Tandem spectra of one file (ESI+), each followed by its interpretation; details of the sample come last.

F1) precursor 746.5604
89.060 ... 195 [C4H9O2+], 133.086 ... 895 [C6H13O3+], 177.112 ... 841 [C8H17O4+], 221.139 ... 198 [C10H21O5+], 315.290 ... 143 [C22H37N+•], 385.173 ... 170, 435.174 ... 312, 729.534 ... 432 [C37H77O13+ (loss of NH3)], 730.530 ... 185 [C36H76NO13+ (loss of CH4)], 746.560 ... 999 [precursor]
Assignment: Ion formula probably C37H80NO13+. RT 439 s.

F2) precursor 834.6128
89.060 ... 126 [C4H9O2+], 133.085 ... 677 [C6H13O3+], 177.111 ... 457 [C8H17O4+], 221.137 ... 178 [C10H21O5+], 271.261 ... 128 [C17H35O2+], 315.288 ... 185 [C19H39O3+], 435.176 ... 277, 817.586 ... 262 [C41H85O15+ (loss of NH3)], 818.589 ... 120, 834.612 ... 999 [precursor]
Assignment: Ion formula probably C41H88NO15+. RT 439 s.
Structure candidates for C41H84O15 [M+NH4]+, most likely first: CCCCCCCCCCCCCOCCOCCOCCOCCOCCOCCOCCOCCOCCOCCOCCOCCOCCOCCO: 0.33; CC(C)CCCCCCCCCCOCCOCCOCCOCCOCCOCCOCCOCCOCCOCCOCCOCCOCCOCCO: 0.08; none of these: 0.59

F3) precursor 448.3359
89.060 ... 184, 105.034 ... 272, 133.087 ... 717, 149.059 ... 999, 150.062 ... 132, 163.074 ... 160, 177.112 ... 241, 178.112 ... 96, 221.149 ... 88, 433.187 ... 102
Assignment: Low-mass fragments fit 89.060 C4H9O2+. Possible markers: 89.060 (polyethylene glycol unit). No confident formula. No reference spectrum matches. RT 440 s.

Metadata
Organism: Homo sapiens
Acquired on: maXis
Study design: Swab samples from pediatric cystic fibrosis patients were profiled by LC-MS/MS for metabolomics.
Clinical group: pediatric cystic fibrosis
Method: maXis LC-MS/MS
Dataset: Pediatric CF samples
